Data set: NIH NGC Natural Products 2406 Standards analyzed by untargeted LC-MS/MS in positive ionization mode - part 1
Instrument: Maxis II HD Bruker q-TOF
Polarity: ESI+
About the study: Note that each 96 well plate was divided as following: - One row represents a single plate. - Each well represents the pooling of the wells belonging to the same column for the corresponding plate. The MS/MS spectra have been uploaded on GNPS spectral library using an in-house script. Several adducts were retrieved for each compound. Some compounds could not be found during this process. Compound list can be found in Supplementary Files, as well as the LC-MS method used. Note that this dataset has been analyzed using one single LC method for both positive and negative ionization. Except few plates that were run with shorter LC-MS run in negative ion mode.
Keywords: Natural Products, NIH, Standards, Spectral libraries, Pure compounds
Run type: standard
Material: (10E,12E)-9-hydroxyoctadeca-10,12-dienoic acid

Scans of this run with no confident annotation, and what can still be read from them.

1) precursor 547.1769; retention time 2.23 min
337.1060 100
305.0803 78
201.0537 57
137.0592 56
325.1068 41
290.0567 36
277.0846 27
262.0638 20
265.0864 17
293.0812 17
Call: Tentatively COc1cc(C2Oc3c(OC)cc(C=CC(=O)OC4CC(O)(C(=O)O)CC(O)C4O)cc3C2CO)ccc1O (C27H30O12, [M+H]+). Class: 2-arylbenzofuran flavonoids.
Candidates for C27H30O12 [M+H]+, with the chance of each: 0.55 COc1cc(C2Oc3c(OC)cc(C=CC(=O)OC4CC(O)(C(=O)O)CC(O)C4O)cc3C2CO)ccc1O; 0.17 COc1cc(C2Oc3c(OC)cc(C=CC(=O)OC4C(O)CC(O)(C(=O)O)CC4O)cc3C2CO)ccc1O; 0.28 none of these

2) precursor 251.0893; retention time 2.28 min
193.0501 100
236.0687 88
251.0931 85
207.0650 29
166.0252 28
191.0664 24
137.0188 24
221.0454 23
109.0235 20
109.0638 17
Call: Losses from the precursor: C2H4O2 to 191.0664. Best ion formula, uncertain: C13H15O5+.
Candidates for C13H14O5 [M+H]+, with the chance of each: 0.15 5,7,8-trimethoxy-4-methylchromen-2-one, COc1cc(OC)c2c(C)cc(=O)oc2c1OC; 0.06 5,6,7-trimethoxy-4-methylisochromen-1-one, COc1cc2c(=O)occ(C)c2c(OC)c1OC; 0.04 COc1c(OC)c(O)c2c(=O)cc(C)oc2c1C; 0.75 none of these

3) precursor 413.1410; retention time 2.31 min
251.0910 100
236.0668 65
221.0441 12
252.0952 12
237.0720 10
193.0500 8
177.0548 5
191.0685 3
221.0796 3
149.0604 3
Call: Losses from the precursor: C6H10O5 to 251.0910. Tentatively COc1cc(C)c2c(OC)c(C)c(=O)oc2c1OC1OC(CO)C(O)C(O)C1O or a related isomer (C19H24O10, [M+H]+).
Candidates for C19H24O10 [M+H]+, with the chance of each: 0.31 COc1cc(C)c2c(OC)c(C)c(=O)oc2c1OC1OC(CO)C(O)C(O)C1O; 0.69 none of these

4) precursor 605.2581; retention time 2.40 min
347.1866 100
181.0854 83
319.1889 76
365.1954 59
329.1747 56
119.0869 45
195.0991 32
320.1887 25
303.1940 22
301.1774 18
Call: Best ion formula, uncertain: C31H41O12+.

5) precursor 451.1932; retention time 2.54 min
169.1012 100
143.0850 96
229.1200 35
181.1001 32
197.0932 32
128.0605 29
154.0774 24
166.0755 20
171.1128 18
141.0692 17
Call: Best ion formula, uncertain: C23H31O9+.

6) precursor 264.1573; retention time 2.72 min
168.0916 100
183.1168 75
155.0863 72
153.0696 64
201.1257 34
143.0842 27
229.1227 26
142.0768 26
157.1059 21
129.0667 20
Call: Best ion formula, uncertain: C15H22NO3+.

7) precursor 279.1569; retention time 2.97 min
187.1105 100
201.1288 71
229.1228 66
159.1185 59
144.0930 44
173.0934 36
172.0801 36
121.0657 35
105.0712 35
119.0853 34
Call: Ion C16H23O4+, likely [M+H]+ of C16H22O4; structure open.

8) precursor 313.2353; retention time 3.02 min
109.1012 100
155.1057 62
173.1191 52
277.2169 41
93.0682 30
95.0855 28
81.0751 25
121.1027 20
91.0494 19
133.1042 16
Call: Best ion formula, uncertain: C18H33O4+.
